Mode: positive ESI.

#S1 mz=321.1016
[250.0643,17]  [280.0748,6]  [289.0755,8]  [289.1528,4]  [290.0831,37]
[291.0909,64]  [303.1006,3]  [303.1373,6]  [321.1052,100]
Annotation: Losses from the precursor: CH2O to 291.0909, CH4O to 289.0755. Formula candidates: C22H13N2O+, score 0.52; C14H17N4O3S+, score 0.11. The first would be C22H12N2O as [M+H]+. Retention time: 251 s.

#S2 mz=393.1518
[122.0712,6] [C6H8N3+]  [204.0880,10] [C9H10N5O+]  [216.0880,75] [C10H10N5O+]  [240.0879,9] [C12H10N5O+]  [242.1035,16] [C12H12N5O+]
[257.1150,5] [C12H13N6O+]  [258.0975,6]  [286.0937,100] [C13H12N5O3+]  [315.1208,8]  [335.1702,6]
[343.1188,6]  [347.1624,4]  [361.1014,18] [C15H15N5O6+•]  [375.1201,7]  [375.1498,6]
Annotation: Best ion formula, uncertain: C16H21N6O6+. Retention time: 245 s.
Chance of each structure for C16H20N6O6 [M+H]+: COC(=O)NC(C(=O)OC)C(O)Cc1c(C)nc2n(C)c3nc[nH]c3c(=O)n12, p=0.25; COC(Cc1c(C)nc2n(C)c3nc[nH]c3c(=O)n12)C(NC(=O)CO)C(=O)O (in silico), p=0.03; something else, p=0.72

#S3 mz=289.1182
[245.1286,18] [C14H17N2O2+]  [257.1288,8]  [271.1080,100] [C15H15N2O3+]  [289.1189,95] [C15H17N2O4+ (precursor)]
Annotation: [M+H]+ of C15H16N2O4; best candidate, uncertain: Apaziquone, Cn1c(C=CCO)c(CO)c2c1C(=O)C=C(N1CC1)C2=O. Retention time: 248 s.
Chance of each structure for C15H16N2O4 [M+H]+: Apaziquone, Cn1c(C=CCO)c(CO)c2c1C(=O)C=C(N1CC1)C2=O, p=0.69; CC1=NC(=Cc2[nH]c(C)c(C(=O)O)c2C)C(C)=C1C(=O)O, p=0.04; something else, p=0.27

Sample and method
Source given for the study: environmental samples
Acquired on: Q Exactive
Preparation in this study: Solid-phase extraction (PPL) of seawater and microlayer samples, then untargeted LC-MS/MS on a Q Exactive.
Extract: solid-phase extraction (PPL)
Setting: seaspray mesocosm
Material: total organic matter
Title: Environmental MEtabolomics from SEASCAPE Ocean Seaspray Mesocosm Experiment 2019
